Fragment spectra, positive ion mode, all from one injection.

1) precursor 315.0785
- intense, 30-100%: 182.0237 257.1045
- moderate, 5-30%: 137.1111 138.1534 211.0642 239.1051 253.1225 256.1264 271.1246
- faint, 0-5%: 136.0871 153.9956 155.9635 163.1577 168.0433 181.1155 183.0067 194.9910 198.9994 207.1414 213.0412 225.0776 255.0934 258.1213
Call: Ion formula probably C10H16N2NaO8+. This scan alone may not settle the call. Much of the strong signal is not assigned to this ion. RT 2.2 min.

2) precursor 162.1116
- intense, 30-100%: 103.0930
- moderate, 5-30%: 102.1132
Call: Ion formula probably C7H16NO3+. This scan alone may not settle the call. Much of the strong signal is not assigned to this ion. RT 2.2 min.

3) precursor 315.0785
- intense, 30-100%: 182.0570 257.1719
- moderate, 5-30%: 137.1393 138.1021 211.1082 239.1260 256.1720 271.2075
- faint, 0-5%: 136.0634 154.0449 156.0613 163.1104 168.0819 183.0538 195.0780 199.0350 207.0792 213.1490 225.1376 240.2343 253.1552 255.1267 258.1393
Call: Ion formula probably C10H16N2NaO8+. This scan alone may not settle the call. Much of the strong signal is not assigned to this ion. RT 2.3 min.

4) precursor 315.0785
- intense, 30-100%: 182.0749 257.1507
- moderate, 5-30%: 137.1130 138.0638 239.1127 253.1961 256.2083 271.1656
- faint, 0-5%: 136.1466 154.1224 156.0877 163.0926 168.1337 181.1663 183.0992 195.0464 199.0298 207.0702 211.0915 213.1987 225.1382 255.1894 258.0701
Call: Ion formula probably C10H16N2NaO8+. This scan alone may not settle the call. Much of the strong signal is not assigned to this ion. RT 2.2 min.

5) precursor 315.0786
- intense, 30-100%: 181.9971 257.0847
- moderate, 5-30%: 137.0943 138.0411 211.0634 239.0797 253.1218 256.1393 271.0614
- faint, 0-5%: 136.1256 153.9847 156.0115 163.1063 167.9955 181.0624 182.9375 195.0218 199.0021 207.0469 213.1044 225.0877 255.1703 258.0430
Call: Likely EDTA, O=C(O)CN(CCN(CC(=O)O)CC(=O)O)CC(=O)O (C10H16N2O8, [M+Na]+). This scan alone may not settle the call. RT 2.2 min.
Annotated peaks: 137.0943 C7H14NaO+; 138.0411 C3H8NO5+
Chance of each structure for C10H16N2O8 [M+Na]+: EDTA, O=C(O)CN(CCN(CC(=O)O)CC(=O)O)CC(=O)O (0.71); not listed (0.29)

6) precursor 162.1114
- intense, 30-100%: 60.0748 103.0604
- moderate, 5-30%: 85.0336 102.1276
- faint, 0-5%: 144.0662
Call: Ion formula probably C7H16NO3+. This scan alone may not settle the call. Much of the strong signal is not assigned to this ion. RT 2.1 min.

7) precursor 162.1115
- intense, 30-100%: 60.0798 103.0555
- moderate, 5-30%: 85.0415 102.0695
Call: Ion formula probably C7H16NO3+. This scan alone may not settle the call. Much of the strong signal is not assigned to this ion. RT 2.2 min.

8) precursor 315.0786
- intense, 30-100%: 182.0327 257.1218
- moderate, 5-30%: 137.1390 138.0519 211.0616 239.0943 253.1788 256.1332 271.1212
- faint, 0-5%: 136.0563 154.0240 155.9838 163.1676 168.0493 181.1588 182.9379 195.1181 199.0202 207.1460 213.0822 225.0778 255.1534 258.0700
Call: Ion formula probably C10H16N2NaO8+. This scan alone may not settle the call. Much of the strong signal is not assigned to this ion. RT 2.2 min.

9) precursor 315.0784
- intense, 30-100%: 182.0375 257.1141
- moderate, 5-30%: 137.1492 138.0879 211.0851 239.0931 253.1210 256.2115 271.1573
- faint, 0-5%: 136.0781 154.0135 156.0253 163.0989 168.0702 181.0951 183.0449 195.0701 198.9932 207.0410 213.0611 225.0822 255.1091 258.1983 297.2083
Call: Ion formula probably C10H16N2NaO8+. This scan alone may not settle the call. Much of the strong signal is not assigned to this ion. RT 2.1 min.

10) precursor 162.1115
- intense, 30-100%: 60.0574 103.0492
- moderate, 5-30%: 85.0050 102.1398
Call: Ion formula probably C7H16NO3+. This scan alone may not settle the call. Much of the strong signal is not assigned to this ion. RT 2.1 min.

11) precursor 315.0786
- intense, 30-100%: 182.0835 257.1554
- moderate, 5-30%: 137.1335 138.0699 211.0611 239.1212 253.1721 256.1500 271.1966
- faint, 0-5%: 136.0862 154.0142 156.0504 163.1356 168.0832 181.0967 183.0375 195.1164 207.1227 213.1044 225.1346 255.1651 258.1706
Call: Ion formula probably C10H16N2NaO8+. This scan alone may not settle the call. Much of the strong signal is not assigned to this ion. RT 2.2 min.

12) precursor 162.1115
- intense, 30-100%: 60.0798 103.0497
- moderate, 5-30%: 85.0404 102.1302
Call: Ion formula probably C7H16NO3+. This scan alone may not settle the call. Much of the strong signal is not assigned to this ion. RT 2.1 min.

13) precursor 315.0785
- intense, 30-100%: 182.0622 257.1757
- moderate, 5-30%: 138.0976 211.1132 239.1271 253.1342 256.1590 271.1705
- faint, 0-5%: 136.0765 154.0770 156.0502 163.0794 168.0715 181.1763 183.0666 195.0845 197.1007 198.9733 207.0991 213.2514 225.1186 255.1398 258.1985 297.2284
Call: Ion formula probably C10H16N2NaO8+. This scan alone may not settle the call. Much of the strong signal is not assigned to this ion. RT 2.1 min.

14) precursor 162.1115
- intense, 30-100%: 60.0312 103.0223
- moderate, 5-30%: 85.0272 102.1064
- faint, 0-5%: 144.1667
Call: Ion formula probably C7H16NO3+. This scan alone may not settle the call. Much of the strong signal is not assigned to this ion. RT 2.2 min.

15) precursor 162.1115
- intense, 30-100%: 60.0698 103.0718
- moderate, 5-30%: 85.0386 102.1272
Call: Ion formula probably C7H16NO3+. This scan alone may not settle the call. Much of the strong signal is not assigned to this ion. RT 2.2 min.

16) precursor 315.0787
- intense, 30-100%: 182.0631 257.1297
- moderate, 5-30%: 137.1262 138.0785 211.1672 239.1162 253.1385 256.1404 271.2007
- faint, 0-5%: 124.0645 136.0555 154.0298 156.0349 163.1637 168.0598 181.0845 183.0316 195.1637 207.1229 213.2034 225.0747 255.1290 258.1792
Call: Ion formula probably C10H16N2NaO8+. This scan alone may not settle the call. Much of the strong signal is not assigned to this ion. RT 2.2 min.

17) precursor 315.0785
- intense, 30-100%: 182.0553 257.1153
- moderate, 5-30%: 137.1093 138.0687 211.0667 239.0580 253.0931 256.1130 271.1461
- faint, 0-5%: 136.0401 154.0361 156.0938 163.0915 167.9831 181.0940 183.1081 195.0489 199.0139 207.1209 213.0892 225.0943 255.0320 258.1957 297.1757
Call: Ion formula probably C10H16N2NaO8+. This scan alone may not settle the call. Much of the strong signal is not assigned to this ion. RT 2.1 min.

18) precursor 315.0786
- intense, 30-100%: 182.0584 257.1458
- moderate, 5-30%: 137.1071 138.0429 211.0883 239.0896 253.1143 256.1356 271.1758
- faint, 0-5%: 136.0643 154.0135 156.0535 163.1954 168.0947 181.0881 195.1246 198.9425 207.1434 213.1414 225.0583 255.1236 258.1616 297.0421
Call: Ion formula probably C10H16N2NaO8+. This scan alone may not settle the call. Much of the strong signal is not assigned to this ion. RT 2.1 min.

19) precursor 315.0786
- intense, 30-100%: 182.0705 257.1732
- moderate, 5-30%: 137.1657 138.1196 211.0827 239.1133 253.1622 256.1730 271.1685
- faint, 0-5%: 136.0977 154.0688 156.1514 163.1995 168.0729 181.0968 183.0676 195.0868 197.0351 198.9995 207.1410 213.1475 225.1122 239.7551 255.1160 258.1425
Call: Ion formula probably C10H16N2NaO8+. This scan alone may not settle the call. Much of the strong signal is not assigned to this ion. RT 2.2 min.

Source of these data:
Source: Homo sapiens
Instrument: LTQ Orbitrap Velos (Thermo Scientific)
This injection: material: maternal plasma
Data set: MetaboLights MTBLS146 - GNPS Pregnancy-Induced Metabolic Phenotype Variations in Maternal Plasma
